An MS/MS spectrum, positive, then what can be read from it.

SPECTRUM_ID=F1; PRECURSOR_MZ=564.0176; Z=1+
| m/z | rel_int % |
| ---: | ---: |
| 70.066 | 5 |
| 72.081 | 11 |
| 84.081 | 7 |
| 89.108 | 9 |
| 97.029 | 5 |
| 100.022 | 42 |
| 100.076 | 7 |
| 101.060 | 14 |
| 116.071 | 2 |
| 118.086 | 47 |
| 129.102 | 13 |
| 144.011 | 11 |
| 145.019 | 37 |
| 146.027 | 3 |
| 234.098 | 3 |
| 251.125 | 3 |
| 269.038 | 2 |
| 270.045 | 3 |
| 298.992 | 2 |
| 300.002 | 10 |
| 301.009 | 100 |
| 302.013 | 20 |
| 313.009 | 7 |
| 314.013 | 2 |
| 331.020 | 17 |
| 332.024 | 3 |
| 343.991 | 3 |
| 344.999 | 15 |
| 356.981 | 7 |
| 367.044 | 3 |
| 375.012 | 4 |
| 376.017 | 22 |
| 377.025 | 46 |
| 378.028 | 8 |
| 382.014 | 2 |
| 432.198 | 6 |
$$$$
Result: Small ions: 118.086 C5H12NO2+, 101.060 C5H9O2+, 97.029 C5H5O2+, 89.108 C4H13N2+, 84.081 C5H10N+, 72.081 C4H10N+, 70.066 C4H8N+. RT 10.6 min. Collision energy 30.

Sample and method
Sample origin: Mus musculus gut microbiota
Instrument: Thermo Q Exactive Orbitrap
Sample metadata: dose: 4 g/L; treatment: 13C-cellulose; time: 24 h; method: HILIC positive mode; material: culture medium of fecal microbiota; matrix: Media
Project: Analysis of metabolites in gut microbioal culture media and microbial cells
